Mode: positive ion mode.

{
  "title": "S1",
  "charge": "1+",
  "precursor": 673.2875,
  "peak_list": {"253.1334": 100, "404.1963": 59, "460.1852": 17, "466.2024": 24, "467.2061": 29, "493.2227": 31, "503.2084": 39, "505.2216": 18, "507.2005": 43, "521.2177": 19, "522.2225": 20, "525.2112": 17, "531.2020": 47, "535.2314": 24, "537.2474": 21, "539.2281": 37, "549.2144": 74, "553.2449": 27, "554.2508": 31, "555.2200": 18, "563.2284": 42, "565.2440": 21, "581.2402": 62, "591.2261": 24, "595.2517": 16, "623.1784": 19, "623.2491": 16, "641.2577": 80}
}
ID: Likely formula C36H40N4O9 ([M+H]+, ion C36H41N4O9+). Elutes at 3.3 min.
Peak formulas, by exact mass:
641.2577 C35H37N4O8+ (loss of CH4O)
623.2491 C35H35N4O7+ (loss of CH6O2)
595.2517 C34H35N4O6+ (loss of C2H6O3)
591.2261 C34H31N4O6+ (loss of C2H10O3)
581.2402 C33H33N4O6+ (loss of C3H8O3)
555.2200 C31H31N4O6+ (loss of C5H10O3)
531.2020 C31H31O8+ (loss of C5H10N4O)
493.2227 C30H29N4O3+ (loss of C6H12O6)
460.1852 C26H26N3O5+
404.1963 C24H26N3O3+
253.1334 C16H17N2O+

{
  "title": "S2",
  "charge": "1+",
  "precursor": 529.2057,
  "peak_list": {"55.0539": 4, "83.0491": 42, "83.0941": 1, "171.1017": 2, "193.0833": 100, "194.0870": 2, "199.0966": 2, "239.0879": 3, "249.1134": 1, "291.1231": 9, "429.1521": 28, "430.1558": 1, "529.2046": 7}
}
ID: Likely Neohelmanthicin A, CC=C(C)C(=O)OC(c1cc(OC)c2c(c1)OCO2)C(C)OC(=O)C(C)(O)C(C)OC(=O)C(C)=CC (C26H34O10, [M+Na]+). Class: Benzodioxoles. Elutes at 3.4 min.
Peak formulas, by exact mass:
529.2046 C26H34NaO10+ (precursor)
291.1231 C16H19O5+ (*C(C)C(OC(=O)C(C)=CC)c1cc(OC)c2c(c1)OCO2)
193.0833 C9H14NaO3+
83.0491 C5H7O+ (*C(=O)C(C)=CC)
55.0539 C4H7+ (*C(C)=CC)
Structure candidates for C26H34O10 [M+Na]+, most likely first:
Neohelmanthicin A, CC=C(C)C(=O)OC(c1cc(OC)c2c(c1)OCO2)C(C)OC(=O)C(C)(O)C(C)OC(=O)C(C)=CC, p=0.73
CC=C(C)C(=O)OC(c1cc(OC)c2c(c1)OCO2)C(C)OC(=O)C(C)(OC(=O)C(C)=CC)C(C)O, p=0.03
not listed, p=0.24

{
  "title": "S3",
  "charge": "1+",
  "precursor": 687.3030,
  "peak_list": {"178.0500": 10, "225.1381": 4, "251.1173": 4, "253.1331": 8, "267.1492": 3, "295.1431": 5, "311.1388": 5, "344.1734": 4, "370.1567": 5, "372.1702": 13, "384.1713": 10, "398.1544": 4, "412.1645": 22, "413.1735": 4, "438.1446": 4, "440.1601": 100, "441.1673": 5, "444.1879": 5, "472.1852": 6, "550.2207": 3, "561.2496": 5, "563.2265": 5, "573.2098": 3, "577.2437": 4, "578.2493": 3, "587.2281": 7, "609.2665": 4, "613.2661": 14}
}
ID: Best ion formula, uncertain: C37H43N4O9+. A better scan would help confirm this. Elutes at 3.2 min.
Peak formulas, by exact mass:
613.2661 C34H37N4O7+ (loss of C3H6O2)
563.2265 C32H35O9+ (loss of C5H8N4)
472.1852 C27H26N3O5+
440.1601 C26H22N3O4+
412.1645 C25H22N3O3+
372.1702 C23H22N3O2+
311.1388 C18H19N2O3+
295.1431 C18H19N2O2+
253.1331 C16H17N2O+
225.1381 C15H17N2+
178.0500 C9H8NO3+

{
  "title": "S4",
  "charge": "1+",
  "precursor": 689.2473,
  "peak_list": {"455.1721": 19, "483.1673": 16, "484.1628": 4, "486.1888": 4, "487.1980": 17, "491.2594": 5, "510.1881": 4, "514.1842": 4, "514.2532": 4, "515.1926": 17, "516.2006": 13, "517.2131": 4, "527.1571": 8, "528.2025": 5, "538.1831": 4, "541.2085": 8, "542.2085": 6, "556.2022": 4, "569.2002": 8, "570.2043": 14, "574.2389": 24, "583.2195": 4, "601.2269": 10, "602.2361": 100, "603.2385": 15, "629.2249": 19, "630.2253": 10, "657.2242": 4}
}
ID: Precursor loses C2H4O2 to 629.2249. Ranked ion formulas (unconfirmed): C38H38N2NaO9+, score 0.29. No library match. Elutes at 3.3 min.

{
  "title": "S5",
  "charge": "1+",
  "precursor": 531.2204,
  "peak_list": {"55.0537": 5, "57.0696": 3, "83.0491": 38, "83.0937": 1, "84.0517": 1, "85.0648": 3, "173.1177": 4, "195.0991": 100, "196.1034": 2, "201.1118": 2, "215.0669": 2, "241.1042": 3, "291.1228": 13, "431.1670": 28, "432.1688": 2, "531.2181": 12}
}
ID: [M+Na]+ of C26H36O10; a weak lead is CC=C(C)C(=O)OC(c1cc(OC)c2c(c1)OCO2)C(C)OC(=O)C(C)(O)C(C)OC(=O)CC(C)C or something close to it. Class: Benzodioxoles. Elutes at 3.4 min.
Peak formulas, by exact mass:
531.2181 C26H36NaO10+ (precursor)
291.1228 C16H19O5+
195.0991 C9H16NaO3+
173.1177 C9H17O3+
83.0491 C5H7O+
55.0537 C4H7+
Structure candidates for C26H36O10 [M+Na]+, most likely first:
CC=C(C)C(=O)OC(c1cc(OC)c2c(c1)OCO2)C(C)OC(=O)C(C)(O)C(C)OC(=O)CC(C)C, p=0.37
CC=C(C)C(=O)OC(c1cc(OC)c2c(c1)OCO2)C(C)OC(=O)C(C)(O)C(C)OC(=O)C(C)CC, p=0.26
COc1cc(C(OC(=O)C=C(C)C)C(C)OC(=O)C(C)(O)C(C)OC(=O)CC(C)C)cc2c1OCO2, p=0.07
not listed, p=0.30

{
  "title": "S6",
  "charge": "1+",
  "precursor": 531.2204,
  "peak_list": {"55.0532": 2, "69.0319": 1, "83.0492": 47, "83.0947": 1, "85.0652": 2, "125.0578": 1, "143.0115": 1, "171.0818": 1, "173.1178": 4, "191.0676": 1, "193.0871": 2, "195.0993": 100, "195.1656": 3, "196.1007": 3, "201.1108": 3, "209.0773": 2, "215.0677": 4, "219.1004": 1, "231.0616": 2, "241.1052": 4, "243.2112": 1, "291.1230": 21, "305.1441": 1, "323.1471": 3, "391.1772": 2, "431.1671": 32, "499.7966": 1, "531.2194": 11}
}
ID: [M+Na]+ of C26H36O10; a weak lead is CC=C(C)C(=O)OC(c1cc(OC)c2c(c1)OCO2)C(C)OC(=O)C(C)(O)C(C)OC(=O)CC(C)C or something close to it. Class: Benzodioxoles. Elutes at 3.4 min.
Peak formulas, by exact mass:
531.2194 C26H36NaO10+ (precursor)
291.1230 C16H19O5+
215.0677 C11H12NaO3+
195.0993 C9H16NaO3+
173.1178 C9H17O3+
83.0492 C5H7O+
Structure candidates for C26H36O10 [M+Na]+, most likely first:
CC=C(C)C(=O)OC(c1cc(OC)c2c(c1)OCO2)C(C)OC(=O)C(C)(O)C(C)OC(=O)CC(C)C, p=0.37
CC=C(C)C(=O)OC(c1cc(OC)c2c(c1)OCO2)C(C)OC(=O)C(C)(O)C(C)OC(=O)C(C)CC, p=0.26
COc1cc(C(OC(=O)C=C(C)C)C(C)OC(=O)C(C)(O)C(C)OC(=O)CC(C)C)cc2c1OCO2, p=0.07
not listed, p=0.30

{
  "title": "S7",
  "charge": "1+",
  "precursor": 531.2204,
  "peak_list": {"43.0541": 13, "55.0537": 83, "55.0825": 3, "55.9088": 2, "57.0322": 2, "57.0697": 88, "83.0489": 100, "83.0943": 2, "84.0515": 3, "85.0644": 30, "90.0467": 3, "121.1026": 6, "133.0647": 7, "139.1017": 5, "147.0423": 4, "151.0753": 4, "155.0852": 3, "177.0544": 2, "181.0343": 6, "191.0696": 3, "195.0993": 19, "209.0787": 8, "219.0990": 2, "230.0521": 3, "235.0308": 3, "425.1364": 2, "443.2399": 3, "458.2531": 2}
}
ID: [M+Na]+ of C26H36O10; a weak lead is CC=C(C)C(=O)OC(c1cc(OC)c2c(c1)OCO2)C(C)OC(=O)C(C)(O)C(C)OC(=O)CC(C)C or something close to it. Class: Benzodioxoles. Elutes at 3.4 min.
Peak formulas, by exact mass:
195.0993 C9H16NaO3+
181.0343 C5H9O7+
151.0753 C9H11O2+
133.0647 C9H9O+
85.0644 C5H9O+
83.0489 C5H7O+
57.0697 C4H9+
55.0537 C4H7+
43.0541 C3H7+
Structure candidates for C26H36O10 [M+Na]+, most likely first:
CC=C(C)C(=O)OC(c1cc(OC)c2c(c1)OCO2)C(C)OC(=O)C(C)(O)C(C)OC(=O)CC(C)C, p=0.34
CC=C(C)C(=O)OC(c1cc(OC)c2c(c1)OCO2)C(C)OC(=O)C(C)(O)C(C)OC(=O)C(C)CC, p=0.15
COc1cc(C(OC(=O)C=C(C)C)C(C)OC(=O)C(C)(O)C(C)OC(=O)CC(C)C)cc2c1OCO2, p=0.05
not listed, p=0.46

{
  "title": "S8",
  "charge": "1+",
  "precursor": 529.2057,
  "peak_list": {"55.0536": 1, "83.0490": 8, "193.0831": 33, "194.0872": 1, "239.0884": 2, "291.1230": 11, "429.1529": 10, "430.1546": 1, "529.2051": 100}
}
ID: Likely Neohelmanthicin A, CC=C(C)C(=O)OC(c1cc(OC)c2c(c1)OCO2)C(C)OC(=O)C(C)(O)C(C)OC(=O)C(C)=CC (C26H34O10, [M+Na]+). Elutes at 3.4 min.
Peak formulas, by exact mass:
529.2051 C26H34NaO10+ (precursor)
291.1230 C16H19O5+ (*C(C)C(OC(=O)C(C)=CC)c1cc(OC)c2c(c1)OCO2)
239.0884 C10H16NaO5+
193.0831 C9H14NaO3+
83.0490 C5H7O+ (*C(=O)C(C)=CC)
Structure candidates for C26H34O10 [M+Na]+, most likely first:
Neohelmanthicin A, CC=C(C)C(=O)OC(c1cc(OC)c2c(c1)OCO2)C(C)OC(=O)C(C)(O)C(C)OC(=O)C(C)=CC, p=0.73
CC=C(C)C(=O)OC(c1cc(OC)c2c(c1)OCO2)C(C)OC(=O)C(C)(OC(=O)C(C)=CC)C(C)O, p=0.03
not listed, p=0.24

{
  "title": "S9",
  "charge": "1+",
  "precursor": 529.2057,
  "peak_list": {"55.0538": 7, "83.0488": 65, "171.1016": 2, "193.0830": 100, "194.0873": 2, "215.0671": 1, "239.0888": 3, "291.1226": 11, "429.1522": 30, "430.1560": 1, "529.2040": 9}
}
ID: Likely Neohelmanthicin A, CC=C(C)C(=O)OC(c1cc(OC)c2c(c1)OCO2)C(C)OC(=O)C(C)(O)C(C)OC(=O)C(C)=CC (C26H34O10, [M+Na]+). Class: Benzodioxoles. Elutes at 3.3 min.
Peak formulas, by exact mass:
529.2040 C26H34NaO10+ (precursor)
291.1226 C16H19O5+ (*C(C)C(OC(=O)C(C)=CC)c1cc(OC)c2c(c1)OCO2)
193.0830 C9H14NaO3+
83.0488 C5H7O+ (*C(=O)C(C)=CC)
55.0538 C4H7+ (*C(C)=CC)
Structure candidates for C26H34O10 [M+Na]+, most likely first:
Neohelmanthicin A, CC=C(C)C(=O)OC(c1cc(OC)c2c(c1)OCO2)C(C)OC(=O)C(C)(O)C(C)OC(=O)C(C)=CC, p=0.73
CC=C(C)C(=O)OC(c1cc(OC)c2c(c1)OCO2)C(C)OC(=O)C(C)(OC(=O)C(C)=CC)C(C)O, p=0.03
not listed, p=0.24

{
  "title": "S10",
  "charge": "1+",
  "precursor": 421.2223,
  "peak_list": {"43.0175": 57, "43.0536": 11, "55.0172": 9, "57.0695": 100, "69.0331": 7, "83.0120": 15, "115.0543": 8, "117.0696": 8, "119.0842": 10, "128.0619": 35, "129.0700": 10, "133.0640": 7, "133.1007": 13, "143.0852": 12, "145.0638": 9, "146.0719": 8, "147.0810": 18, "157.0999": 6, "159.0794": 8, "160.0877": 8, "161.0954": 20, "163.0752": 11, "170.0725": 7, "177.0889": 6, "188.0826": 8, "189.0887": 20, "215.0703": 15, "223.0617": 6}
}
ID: Likely formula C23H32O7 ([M+H]+, ion C23H33O7+). Elutes at 3.4 min.
Peak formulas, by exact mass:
215.0703 C13H11O3+
163.0752 C10H11O2+
161.0954 C11H13O+
159.0794 C11H11O+
157.0999 C12H13+
147.0810 C10H11O+
145.0638 C10H9O+
143.0852 C11H11+
133.1007 C10H13+
133.0640 C9H9O+
129.0700 C10H9+
128.0619 C10H8+•
119.0842 C9H11+
117.0696 C9H9+
115.0543 C9H7+
83.0120 C4H3O2+
69.0331 C4H5O+
57.0695 C4H9+
55.0172 C3H3O+
43.0536 C3H7+
43.0175 C2H3O+

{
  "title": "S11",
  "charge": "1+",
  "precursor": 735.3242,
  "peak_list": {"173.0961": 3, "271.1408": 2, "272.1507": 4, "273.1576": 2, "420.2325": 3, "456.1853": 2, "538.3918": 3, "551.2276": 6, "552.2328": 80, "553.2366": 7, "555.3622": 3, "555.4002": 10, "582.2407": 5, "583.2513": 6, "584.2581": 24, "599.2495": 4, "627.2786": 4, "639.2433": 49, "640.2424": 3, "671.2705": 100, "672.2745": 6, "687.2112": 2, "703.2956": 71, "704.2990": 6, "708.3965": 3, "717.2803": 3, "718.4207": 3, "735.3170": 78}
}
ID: Precursor loses CH4O to 703.2956. Ranked ion formulas (unconfirmed): C39H51N4O6S2+, score 0.24. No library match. Elutes at 3.3 min.

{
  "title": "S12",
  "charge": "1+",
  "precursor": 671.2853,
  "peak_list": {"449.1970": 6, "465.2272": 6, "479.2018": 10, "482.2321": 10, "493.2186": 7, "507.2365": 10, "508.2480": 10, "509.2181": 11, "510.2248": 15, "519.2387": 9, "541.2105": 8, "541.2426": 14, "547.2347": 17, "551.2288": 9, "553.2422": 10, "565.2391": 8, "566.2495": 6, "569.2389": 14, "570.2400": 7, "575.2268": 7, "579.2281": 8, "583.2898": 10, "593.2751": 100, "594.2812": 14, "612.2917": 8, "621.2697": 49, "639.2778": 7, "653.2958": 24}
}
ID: Ranked ion formulas (unconfirmed): C39H43O10+, score 0.26. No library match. Elutes at 3.5 min.

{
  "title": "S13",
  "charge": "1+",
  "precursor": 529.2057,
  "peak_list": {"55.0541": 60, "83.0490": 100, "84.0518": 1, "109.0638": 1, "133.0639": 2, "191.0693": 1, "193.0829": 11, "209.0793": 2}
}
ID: Tentatively Neohelmanthicin A, CC=C(C)C(=O)OC(c1cc(OC)c2c(c1)OCO2)C(C)OC(=O)C(C)(O)C(C)OC(=O)C(C)=CC (C26H34O10, [M+Na]+). Elutes at 3.4 min.
Peak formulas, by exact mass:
193.0829 C9H14NaO3+
83.0490 C5H7O+
55.0541 C4H7+
Structure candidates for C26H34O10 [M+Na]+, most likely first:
Neohelmanthicin A, CC=C(C)C(=O)OC(c1cc(OC)c2c(c1)OCO2)C(C)OC(=O)C(C)(O)C(C)OC(=O)C(C)=CC, p=0.60
not listed, p=0.40

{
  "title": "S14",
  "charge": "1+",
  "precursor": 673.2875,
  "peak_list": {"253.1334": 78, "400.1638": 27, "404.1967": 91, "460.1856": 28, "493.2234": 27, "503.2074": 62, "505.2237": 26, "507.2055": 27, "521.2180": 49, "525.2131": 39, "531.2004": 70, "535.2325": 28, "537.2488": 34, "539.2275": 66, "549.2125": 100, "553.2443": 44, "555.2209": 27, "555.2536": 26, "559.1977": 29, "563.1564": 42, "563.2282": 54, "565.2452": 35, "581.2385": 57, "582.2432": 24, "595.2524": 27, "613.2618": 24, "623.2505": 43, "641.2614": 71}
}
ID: Likely formula C36H40N4O9 ([M+H]+, ion C36H41N4O9+). Elutes at 3.3 min.
Peak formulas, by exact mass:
641.2614 C35H37N4O8+ (loss of CH4O)
623.2505 C35H35N4O7+ (loss of CH6O2)
613.2618 C34H37N4O7+ (loss of C2H4O2)
595.2524 C34H35N4O6+ (loss of C2H6O3)
581.2385 C33H33N4O6+ (loss of C3H8O3)
555.2209 C31H31N4O6+ (loss of C5H10O3)
549.2125 C31H33O9+ (loss of C5H8N4)
531.2004 C31H31O8+ (loss of C5H10N4O)
493.2234 C30H29N4O3+ (loss of C6H12O6)
460.1856 C26H26N3O5+
400.1638 C24H22N3O3+
253.1334 C16H17N2O+

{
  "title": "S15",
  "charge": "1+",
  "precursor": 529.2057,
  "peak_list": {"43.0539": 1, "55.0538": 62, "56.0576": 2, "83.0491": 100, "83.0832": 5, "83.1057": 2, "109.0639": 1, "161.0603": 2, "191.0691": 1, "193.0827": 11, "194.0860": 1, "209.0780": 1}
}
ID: Tentatively Neohelmanthicin A, CC=C(C)C(=O)OC(c1cc(OC)c2c(c1)OCO2)C(C)OC(=O)C(C)(O)C(C)OC(=O)C(C)=CC (C26H34O10, [M+Na]+). Elutes at 3.3 min.
Peak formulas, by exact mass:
193.0827 C9H14NaO3+
83.0491 C5H7O+
55.0538 C4H7+
Structure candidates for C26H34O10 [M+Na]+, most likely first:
Neohelmanthicin A, CC=C(C)C(=O)OC(c1cc(OC)c2c(c1)OCO2)C(C)OC(=O)C(C)(O)C(C)OC(=O)C(C)=CC, p=0.60
not listed, p=0.40

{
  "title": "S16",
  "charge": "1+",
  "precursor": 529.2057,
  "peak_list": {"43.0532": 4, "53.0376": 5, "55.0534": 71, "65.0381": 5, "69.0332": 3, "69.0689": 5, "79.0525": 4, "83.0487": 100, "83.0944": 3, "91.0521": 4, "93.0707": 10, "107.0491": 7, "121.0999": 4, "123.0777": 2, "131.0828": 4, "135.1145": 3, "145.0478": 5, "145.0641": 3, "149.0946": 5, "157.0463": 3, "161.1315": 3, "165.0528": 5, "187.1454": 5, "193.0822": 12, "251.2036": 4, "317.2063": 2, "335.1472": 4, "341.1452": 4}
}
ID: Tentatively Neohelmanthicin A, CC=C(C)C(=O)OC(c1cc(OC)c2c(c1)OCO2)C(C)OC(=O)C(C)(O)C(C)OC(=O)C(C)=CC (C26H34O10, [M+Na]+). Elutes at 3.2 min.
Peak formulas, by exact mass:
193.0822 C9H14NaO3+
165.0528 C7H10NaO3+
149.0946 C10H13O+
145.0478 C4H10NaO4+
121.0999 C9H13+
107.0491 C7H7O+
93.0707 C7H9+
83.0487 C5H7O+
69.0689 C5H9+
65.0381 C5H5+
55.0534 C4H7+
53.0376 C4H5+
Structure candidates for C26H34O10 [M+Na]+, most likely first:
Neohelmanthicin A, CC=C(C)C(=O)OC(c1cc(OC)c2c(c1)OCO2)C(C)OC(=O)C(C)(O)C(C)OC(=O)C(C)=CC, p=0.56
not listed, p=0.44

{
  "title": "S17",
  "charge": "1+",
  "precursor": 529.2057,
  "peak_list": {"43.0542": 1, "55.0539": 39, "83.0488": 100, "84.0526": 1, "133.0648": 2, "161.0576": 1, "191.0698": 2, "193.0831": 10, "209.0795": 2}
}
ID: Tentatively Neohelmanthicin A, CC=C(C)C(=O)OC(c1cc(OC)c2c(c1)OCO2)C(C)OC(=O)C(C)(O)C(C)OC(=O)C(C)=CC (C26H34O10, [M+Na]+). Elutes at 3.3 min.
Peak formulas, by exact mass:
193.0831 C9H14NaO3+
83.0488 C5H7O+
55.0539 C4H7+
Structure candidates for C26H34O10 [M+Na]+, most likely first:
Neohelmanthicin A, CC=C(C)C(=O)OC(c1cc(OC)c2c(c1)OCO2)C(C)OC(=O)C(C)(O)C(C)OC(=O)C(C)=CC, p=0.60
not listed, p=0.40

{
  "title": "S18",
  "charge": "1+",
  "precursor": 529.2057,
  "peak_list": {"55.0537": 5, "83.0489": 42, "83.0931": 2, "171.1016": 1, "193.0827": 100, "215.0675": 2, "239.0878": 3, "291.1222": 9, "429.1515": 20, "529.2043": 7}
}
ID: Likely Neohelmanthicin A, CC=C(C)C(=O)OC(c1cc(OC)c2c(c1)OCO2)C(C)OC(=O)C(C)(O)C(C)OC(=O)C(C)=CC (C26H34O10, [M+Na]+). Class: Benzodioxoles. Elutes at 3.3 min.
Peak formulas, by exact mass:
529.2043 C26H34NaO10+ (precursor)
291.1222 C16H19O5+ (*C(C)C(OC(=O)C(C)=CC)c1cc(OC)c2c(c1)OCO2)
193.0827 C9H14NaO3+
83.0489 C5H7O+ (*C(=O)C(C)=CC)
55.0537 C4H7+ (*C(C)=CC)
Structure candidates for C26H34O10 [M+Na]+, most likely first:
Neohelmanthicin A, CC=C(C)C(=O)OC(c1cc(OC)c2c(c1)OCO2)C(C)OC(=O)C(C)(O)C(C)OC(=O)C(C)=CC, p=0.73
CC=C(C)C(=O)OC(c1cc(OC)c2c(c1)OCO2)C(C)OC(=O)C(C)(OC(=O)C(C)=CC)C(C)O, p=0.03
not listed, p=0.24

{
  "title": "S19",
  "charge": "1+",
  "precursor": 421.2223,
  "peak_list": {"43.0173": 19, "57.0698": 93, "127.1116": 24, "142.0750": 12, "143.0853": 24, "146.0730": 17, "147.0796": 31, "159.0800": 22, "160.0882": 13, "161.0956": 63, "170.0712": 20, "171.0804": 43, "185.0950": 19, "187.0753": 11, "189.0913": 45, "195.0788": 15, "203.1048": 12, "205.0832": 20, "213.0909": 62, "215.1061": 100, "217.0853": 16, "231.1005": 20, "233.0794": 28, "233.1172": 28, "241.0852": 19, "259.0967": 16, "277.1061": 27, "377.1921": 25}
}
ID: Best ion formula, uncertain: C23H33O7+. Elutes at 3.4 min.
Peak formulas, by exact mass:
377.1921 C21H29O6+ (loss of C2H4O)
277.1061 C15H17O5+ (loss of C8H16O2)
259.0967 C15H15O4+ (loss of C8H18O3)
233.1172 C14H17O3+ (loss of C9H16O4)
233.0794 C13H13O4+ (loss of C10H20O3)
231.1005 C14H15O3+ (loss of C9H18O4)
217.0853 C13H13O3+
215.1061 C14H15O2+
213.0909 C14H13O2+
203.1048 C13H15O2+
195.0788 C14H11O+
189.0913 C12H13O2+
187.0753 C12H11O2+
185.0950 C13H13O+
171.0804 C12H11O+
170.0712 C12H10O+•
161.0956 C11H13O+
160.0882 C11H12O+•
159.0800 C11H11O+
147.0796 C10H11O+
146.0730 C10H10O+•
143.0853 C11H11+
127.1116 C8H15O+
57.0698 C4H9+
43.0173 C2H3O+

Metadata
Organism or sample type: Thapsia garganica
Preparation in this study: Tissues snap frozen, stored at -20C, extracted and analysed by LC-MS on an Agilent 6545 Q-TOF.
Dataset: Thapsia Chemical Defense
Tags: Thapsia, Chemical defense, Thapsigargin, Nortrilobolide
